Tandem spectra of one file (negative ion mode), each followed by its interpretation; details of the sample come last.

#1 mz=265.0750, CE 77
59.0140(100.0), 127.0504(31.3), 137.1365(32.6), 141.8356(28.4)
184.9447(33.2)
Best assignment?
Best ion formula, uncertain: C10H17O6S-. A better scan would help confirm this. Some main peaks are unassigned, so the spectrum may be mixed. Observed at 520 s.

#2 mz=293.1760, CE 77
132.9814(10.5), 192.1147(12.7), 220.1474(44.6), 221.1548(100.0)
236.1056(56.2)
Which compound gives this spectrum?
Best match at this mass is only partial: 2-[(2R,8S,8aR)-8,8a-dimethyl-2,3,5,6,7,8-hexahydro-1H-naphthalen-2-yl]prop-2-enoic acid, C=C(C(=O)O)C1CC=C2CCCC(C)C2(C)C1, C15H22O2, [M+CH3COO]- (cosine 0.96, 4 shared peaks). Candidate ion formulas, none certain: C17H25O4- (78% of fragment height). Observed at 528 s.

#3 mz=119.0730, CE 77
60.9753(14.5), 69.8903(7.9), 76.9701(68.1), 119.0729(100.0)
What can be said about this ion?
Likely inorganic or metal-containing ion. A better scan would help confirm this. The spectrum may be mixed. Observed at 522 s.

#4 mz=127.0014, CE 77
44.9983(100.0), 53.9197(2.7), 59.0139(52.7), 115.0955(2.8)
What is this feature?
Likely salt cluster ion: C3H4O4Na-. Observed at 527 s.

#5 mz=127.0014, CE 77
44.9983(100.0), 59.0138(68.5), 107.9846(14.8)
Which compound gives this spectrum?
Likely salt cluster ion: C3H4O4Na-. A better scan would help confirm this. Observed at 520 s.

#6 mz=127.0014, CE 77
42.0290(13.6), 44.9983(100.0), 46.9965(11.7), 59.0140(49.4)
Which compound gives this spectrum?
Likely salt cluster ion: C3H4O4Na-. Observed at 523 s.

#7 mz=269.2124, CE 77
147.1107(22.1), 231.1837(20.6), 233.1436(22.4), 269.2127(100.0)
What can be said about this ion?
Best ion formula, uncertain: C16H29O3-. A better scan would help confirm this. Observed at 522 s.

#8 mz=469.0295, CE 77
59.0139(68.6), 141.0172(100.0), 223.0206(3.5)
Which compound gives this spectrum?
Likely salt cluster ion: C12H18O12Na5-. Observed at 529 s.

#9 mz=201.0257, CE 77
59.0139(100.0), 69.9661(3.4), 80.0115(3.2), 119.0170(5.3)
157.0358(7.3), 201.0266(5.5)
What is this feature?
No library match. Candidate ion formulas, none certain: C5H13O4S2- (76% of fragment height). Observed at 528 s.

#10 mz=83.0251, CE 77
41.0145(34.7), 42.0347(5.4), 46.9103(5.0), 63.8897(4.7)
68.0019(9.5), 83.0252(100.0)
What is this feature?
C3H3N2O-; most likely C3H4N2O as [M-H]-. No structure assigned. Observed at 523 s.
Structure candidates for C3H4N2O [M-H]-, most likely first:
Cyanoacetamide, N#CCC(N)=O (11%)
1,3-Dihydroimidazol-2-one, O=c1[nH]cc[nH]1 (3%)
other (86%)
Annotated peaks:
83.0252 = C3H3N2O- (precursor)
68.0019 = C2N2O-•

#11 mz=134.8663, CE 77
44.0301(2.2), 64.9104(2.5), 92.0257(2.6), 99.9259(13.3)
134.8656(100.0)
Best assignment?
Likely inorganic or metal-containing ion. The spectrum may be mixed. Observed at 522 s.

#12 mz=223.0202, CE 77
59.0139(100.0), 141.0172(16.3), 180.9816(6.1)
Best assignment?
Likely salt cluster ion: C6H9O6Na2-. Observed at 528 s.

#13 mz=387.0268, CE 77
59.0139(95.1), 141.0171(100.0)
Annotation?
Likely salt cluster ion: C10H15O10Na4-. Observed at 528 s.

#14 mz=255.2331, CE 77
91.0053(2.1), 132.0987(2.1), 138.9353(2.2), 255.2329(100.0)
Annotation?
Best ion formula, uncertain: C16H31O2-. Observed at 522 s.

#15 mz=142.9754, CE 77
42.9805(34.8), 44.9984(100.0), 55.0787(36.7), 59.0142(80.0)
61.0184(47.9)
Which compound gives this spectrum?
Likely salt cluster ion: C3H4O4K-. A better scan would help confirm this. Observed at 524 s.

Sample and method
Sample origin: Escherichia coli
Instrument: Thermo Orbitrap Exploris 240
Sample metadata: time: 0 h; dose: 4x MIC; material: bacterial cell pellet; strain: clinical isolate
Dataset: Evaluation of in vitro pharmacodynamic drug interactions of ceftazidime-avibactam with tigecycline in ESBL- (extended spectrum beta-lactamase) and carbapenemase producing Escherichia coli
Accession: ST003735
